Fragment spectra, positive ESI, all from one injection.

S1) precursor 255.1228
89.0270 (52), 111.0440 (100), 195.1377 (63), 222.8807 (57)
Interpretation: Best ion formula, uncertain: C13H19O5+. This ion alone may not settle the call. The spectrum may be mixed. Retention 8.2 min. Collision energy 30.

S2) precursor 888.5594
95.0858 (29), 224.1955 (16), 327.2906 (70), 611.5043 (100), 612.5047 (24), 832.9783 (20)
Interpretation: Best ion formula, uncertain: C46H83NO13P+. Retention 8.2 min. Collision energy 30.

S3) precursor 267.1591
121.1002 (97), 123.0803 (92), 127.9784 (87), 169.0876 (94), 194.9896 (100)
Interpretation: Losses from the precursor: C6H10O4 to 121.1002. Best ion formula, uncertain: C15H23O4+. Some main peaks are unassigned, so the spectrum may be mixed. The spectrum may be mixed. Retention 8.2 min. Collision energy 30.

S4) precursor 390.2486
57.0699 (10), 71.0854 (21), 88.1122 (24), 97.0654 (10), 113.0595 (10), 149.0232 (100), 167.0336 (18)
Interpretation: Low-mass fragments fit 113.0595 C6H9O2+, 88.1122 C5H14N+, 71.0854 C5H11+, 57.0699 C4H9+. Retention 8.2 min. Collision energy 30.

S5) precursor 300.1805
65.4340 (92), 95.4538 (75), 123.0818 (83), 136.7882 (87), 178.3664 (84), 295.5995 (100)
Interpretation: Best ion formula, uncertain: C15H26NO5+. This ion alone may not settle the call. Some main peaks are unassigned, so the spectrum may be mixed. Retention 8.3 min. Collision energy 30.

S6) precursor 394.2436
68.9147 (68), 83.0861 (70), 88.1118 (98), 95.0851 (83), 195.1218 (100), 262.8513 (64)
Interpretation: Best ion formula, uncertain: C18H36NO8+. This ion alone may not settle the call. The spectrum may be mixed. Retention 8.2 min. Collision energy 30.

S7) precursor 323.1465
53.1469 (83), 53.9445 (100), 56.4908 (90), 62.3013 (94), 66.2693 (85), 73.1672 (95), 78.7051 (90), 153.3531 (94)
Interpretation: Best ion formula, uncertain: C15H24NaO6+. This ion alone may not settle the call. Some main peaks are unassigned, so the spectrum may be mixed. The spectrum may be mixed. Retention 8.3 min. Collision energy 30.

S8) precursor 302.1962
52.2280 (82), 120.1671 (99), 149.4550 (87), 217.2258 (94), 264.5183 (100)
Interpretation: Best ion formula, uncertain: C15H28NO5+. This scan alone may not settle the call. Some main peaks are unassigned, so the spectrum may be mixed. Retention 8.3 min. Collision energy 30.

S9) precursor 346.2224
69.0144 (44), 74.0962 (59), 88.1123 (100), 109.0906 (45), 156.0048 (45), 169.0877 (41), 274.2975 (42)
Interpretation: Best ion formula, uncertain: C17H32NO6+. This scan alone may not settle the call. Retention 8.3 min. Collision energy 30.

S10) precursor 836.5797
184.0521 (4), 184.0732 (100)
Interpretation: C47H83NO9P+; most likely C47H82NO9P as [M+H]+. No structure assigned. Class: Glycerophospholipids. Retention 8.2 min. Collision energy 30.

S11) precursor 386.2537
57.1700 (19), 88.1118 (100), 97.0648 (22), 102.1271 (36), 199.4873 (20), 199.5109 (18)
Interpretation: Best ion formula, uncertain: C20H36NO6+. This scan alone may not settle the call. The spectrum may be mixed. Retention 8.3 min. Collision energy 30.

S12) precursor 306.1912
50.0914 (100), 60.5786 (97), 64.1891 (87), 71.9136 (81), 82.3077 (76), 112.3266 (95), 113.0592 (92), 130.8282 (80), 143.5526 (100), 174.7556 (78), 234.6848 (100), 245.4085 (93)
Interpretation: Best ion formula, uncertain: C14H28NO6+. This scan alone may not settle the call. Some main peaks are unassigned, so the spectrum may be mixed. Retention 8.2 min. Collision energy 30.

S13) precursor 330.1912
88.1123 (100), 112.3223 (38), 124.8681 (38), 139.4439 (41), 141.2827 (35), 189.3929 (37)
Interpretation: Best ion formula, uncertain: C16H28NO6+. This scan alone may not settle the call. Some main peaks are unassigned, so the spectrum may be mixed. The spectrum may be mixed. Retention 8.2 min. Collision energy 30.

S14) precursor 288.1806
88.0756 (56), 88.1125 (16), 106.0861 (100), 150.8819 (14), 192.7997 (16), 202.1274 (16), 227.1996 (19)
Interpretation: Ion formula C14H26NO5+; adduct and structure open. This scan alone may not settle the call. The spectrum may be mixed. Retention 8.3 min. Collision energy 30.

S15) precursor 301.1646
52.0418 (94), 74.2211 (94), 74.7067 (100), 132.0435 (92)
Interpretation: Best ion formula, uncertain: C15H25O6+. This ion alone may not settle the call. Some main peaks are unassigned, so the spectrum may be mixed. Retention 8.2 min. Collision energy 30.

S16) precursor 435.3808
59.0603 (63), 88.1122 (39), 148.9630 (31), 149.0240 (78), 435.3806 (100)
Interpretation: Best ion formula, uncertain: C26H52NaO3+. This ion alone may not settle the call. Retention 8.3 min. Collision energy 30.

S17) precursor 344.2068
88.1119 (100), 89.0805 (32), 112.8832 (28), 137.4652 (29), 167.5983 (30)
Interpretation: Best ion formula, uncertain: C17H30NO6+. This ion alone may not settle the call. The spectrum may be mixed. Retention 8.3 min. Collision energy 30.

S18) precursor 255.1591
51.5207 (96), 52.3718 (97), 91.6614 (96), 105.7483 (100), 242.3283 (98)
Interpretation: Best ion formula, uncertain: C14H23O4+. This scan alone may not settle the call. Some main peaks are unassigned, so the spectrum may be mixed. The spectrum may be mixed. Retention 8.2 min. Collision energy 30.

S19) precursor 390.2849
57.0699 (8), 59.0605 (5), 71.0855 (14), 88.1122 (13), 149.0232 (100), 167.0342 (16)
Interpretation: Best ion formula, uncertain: C20H40NO6+. This ion alone may not settle the call. The spectrum may be mixed. Retention 8.2 min. Collision energy 30.

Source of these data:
Species: Caenorhabditis elegans
MS platform: Thermo Orbitrap ID-X Tribrid
Study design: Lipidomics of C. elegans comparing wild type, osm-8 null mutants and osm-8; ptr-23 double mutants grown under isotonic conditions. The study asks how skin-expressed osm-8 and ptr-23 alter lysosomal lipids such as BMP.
Sample metadata: time: day 1 adult; method: positive mode lipidomics, C18; medium: NGM plates with OP50, 51 mM NaCl; genotype: osm-8(dr170) mutant; material: whole worms (day 1 adults)
Data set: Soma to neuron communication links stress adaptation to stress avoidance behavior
